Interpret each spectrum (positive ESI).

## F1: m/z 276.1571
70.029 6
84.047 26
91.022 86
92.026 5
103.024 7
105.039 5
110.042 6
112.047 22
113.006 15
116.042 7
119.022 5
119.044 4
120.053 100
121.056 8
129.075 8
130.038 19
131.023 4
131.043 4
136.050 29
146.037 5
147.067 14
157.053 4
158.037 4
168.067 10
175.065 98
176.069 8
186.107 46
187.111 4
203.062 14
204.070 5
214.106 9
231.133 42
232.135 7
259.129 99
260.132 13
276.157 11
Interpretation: Losses from the precursor: NH3 to 259.129. Fragments with one fitting formula: 147.067 C7H7N4+, 70.029 C3H4NO+. Elutes at 42 s.

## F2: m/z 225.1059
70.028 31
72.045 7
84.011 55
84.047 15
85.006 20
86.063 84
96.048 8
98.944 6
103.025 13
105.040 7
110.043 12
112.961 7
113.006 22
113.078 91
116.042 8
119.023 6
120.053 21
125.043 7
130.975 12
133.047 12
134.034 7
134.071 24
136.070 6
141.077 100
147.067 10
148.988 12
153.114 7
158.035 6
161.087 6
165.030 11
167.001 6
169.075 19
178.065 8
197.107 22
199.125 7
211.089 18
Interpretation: Fragments with one fitting formula: 141.077 C5H9N4O+, 70.028 C3H4NO+. Elutes at 64 s.

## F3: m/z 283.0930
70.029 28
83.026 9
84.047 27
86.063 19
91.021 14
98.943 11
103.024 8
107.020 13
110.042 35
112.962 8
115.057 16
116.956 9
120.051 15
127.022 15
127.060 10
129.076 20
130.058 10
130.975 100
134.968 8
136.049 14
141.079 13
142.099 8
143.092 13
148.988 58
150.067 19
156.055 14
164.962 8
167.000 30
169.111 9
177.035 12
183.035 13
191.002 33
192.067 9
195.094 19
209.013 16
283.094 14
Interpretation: Fragments with one fitting formula: 143.092 C5H11N4O+, 70.029 C3H4NO+. Elutes at 88 s.

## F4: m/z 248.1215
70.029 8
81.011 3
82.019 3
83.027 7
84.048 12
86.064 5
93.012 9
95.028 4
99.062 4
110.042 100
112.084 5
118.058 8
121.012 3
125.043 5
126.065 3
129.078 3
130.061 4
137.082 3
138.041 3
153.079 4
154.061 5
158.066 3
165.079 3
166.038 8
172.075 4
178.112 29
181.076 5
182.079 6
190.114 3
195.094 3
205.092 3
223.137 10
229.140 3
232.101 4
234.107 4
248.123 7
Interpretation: Unassigned. Elutes at 16 s.

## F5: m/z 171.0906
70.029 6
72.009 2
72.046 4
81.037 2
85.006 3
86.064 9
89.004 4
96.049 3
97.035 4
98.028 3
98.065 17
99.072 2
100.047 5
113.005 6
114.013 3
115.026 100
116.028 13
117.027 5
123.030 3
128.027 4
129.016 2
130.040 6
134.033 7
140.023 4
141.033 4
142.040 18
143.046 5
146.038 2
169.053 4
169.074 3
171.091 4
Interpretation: No annotation. Elutes at 55 s.

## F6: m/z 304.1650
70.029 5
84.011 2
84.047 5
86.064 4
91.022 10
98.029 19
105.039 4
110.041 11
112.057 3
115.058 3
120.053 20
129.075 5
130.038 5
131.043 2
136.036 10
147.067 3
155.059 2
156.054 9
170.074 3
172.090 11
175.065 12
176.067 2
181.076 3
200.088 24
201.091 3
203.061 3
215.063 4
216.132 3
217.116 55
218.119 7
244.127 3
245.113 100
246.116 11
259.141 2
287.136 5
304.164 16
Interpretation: Probably not a sample metabolite as such: magnesium adduct ion, MgC14H29O3Cl+. (p = 0.91). Elutes at 64 s.

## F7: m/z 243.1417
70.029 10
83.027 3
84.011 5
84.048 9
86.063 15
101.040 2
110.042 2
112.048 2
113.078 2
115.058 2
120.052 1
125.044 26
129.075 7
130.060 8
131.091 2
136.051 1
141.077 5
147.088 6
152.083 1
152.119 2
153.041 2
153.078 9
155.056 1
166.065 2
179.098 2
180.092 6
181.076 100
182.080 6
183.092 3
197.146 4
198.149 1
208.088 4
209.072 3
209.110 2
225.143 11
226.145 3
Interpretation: Unassigned. Elutes at 22 s.

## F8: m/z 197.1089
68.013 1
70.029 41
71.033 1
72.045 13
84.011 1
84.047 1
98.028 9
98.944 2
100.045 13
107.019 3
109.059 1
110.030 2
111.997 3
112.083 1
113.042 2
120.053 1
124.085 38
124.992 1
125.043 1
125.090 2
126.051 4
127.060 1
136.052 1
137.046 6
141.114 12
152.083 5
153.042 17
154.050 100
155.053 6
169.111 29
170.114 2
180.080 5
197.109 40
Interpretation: No confident match or formula. Elutes at 93 s.

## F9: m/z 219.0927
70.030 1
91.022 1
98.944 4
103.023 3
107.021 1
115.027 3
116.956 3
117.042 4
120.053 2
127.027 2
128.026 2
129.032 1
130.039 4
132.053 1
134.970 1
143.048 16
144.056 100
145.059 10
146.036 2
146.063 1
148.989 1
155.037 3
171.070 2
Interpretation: Reads as inorganic or metal-containing ion. A better scan would help confirm this. (p = 0.77). Elutes at 99 s.

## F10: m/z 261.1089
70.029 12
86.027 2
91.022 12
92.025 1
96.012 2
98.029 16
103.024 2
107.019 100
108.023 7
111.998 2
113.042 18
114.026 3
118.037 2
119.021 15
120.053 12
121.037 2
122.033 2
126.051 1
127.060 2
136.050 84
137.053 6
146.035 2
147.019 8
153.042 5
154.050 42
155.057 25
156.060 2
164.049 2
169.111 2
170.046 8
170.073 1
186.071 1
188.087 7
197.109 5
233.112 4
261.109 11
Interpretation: Fragments with one fitting formula: 154.050 C7H8NO3+, 70.029 C3H4NO+. Elutes at 88 s.

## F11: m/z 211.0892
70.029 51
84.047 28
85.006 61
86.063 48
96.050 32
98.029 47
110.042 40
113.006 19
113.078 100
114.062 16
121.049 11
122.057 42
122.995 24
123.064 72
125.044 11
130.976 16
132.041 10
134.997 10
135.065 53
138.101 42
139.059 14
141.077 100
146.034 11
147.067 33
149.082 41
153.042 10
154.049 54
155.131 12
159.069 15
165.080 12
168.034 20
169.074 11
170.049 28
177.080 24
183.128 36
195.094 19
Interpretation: Fragments with one fitting formula: 149.082 C7H9N4+, 135.065 C5H11O4+, 70.029 C3H4NO+. Elutes at 50 s.

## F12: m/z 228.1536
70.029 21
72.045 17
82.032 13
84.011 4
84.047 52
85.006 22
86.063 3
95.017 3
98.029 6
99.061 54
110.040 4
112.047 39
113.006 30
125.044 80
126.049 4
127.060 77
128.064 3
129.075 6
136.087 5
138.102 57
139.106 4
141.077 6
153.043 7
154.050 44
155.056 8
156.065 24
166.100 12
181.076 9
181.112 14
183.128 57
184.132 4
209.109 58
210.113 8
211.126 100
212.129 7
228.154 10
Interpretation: Losses from the precursor: NH3 to 211.126. Fragments with one fitting formula: 138.102 C7H12N3+. Elutes at 25 s.

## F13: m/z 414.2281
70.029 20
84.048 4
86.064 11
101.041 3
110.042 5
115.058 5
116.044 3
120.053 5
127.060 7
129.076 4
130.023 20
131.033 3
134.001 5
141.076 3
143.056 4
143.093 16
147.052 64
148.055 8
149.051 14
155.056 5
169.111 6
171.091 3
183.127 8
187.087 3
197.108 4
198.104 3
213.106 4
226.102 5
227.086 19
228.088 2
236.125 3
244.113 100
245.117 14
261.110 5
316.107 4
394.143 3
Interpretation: Probably not a sample metabolite as such: magnesium adduct ion, MgC18H36N3O4S+. (p = 0.63). Elutes at 79 s.

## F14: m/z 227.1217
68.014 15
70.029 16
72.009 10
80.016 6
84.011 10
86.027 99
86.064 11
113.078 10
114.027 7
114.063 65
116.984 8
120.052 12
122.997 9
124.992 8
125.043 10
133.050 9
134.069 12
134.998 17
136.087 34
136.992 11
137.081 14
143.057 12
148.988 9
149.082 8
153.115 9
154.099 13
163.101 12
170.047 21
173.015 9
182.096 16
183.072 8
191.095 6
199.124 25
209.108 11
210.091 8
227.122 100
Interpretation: The ion at 114.063 would be the monomer if this is a proton-bound dimer. Elutes at 87 s.

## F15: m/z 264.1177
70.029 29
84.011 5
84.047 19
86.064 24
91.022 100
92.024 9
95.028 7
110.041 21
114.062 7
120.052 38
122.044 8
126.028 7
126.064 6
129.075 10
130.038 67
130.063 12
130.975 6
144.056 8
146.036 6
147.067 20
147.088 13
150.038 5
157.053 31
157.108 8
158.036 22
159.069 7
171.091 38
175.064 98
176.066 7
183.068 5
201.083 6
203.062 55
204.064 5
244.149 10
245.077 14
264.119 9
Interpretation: Fragments with one fitting formula: 157.108 C6H13N4O+, 144.056 C8H6N3+, 70.029 C3H4NO+. Elutes at 65 s.

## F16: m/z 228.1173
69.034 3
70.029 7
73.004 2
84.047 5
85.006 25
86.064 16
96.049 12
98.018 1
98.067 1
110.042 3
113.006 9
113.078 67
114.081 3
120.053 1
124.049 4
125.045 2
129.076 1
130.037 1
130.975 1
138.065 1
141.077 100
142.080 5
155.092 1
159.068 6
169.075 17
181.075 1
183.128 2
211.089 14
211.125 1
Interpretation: Losses from the precursor: NH3 to 211.089. Fragments with one fitting formula: 70.029 C3H4NO+. Elutes at 42 s.

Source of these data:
Organism or sample type: Bacillus sp.
Mass spectrometer: impact HD
Medium: TSB
Extract: SPE HLB, 100% MeOH elution
Material: culture extract of skin isolate
Setting: human skin isolate
Project: Human Skin Microbiome Isolates
MassIVE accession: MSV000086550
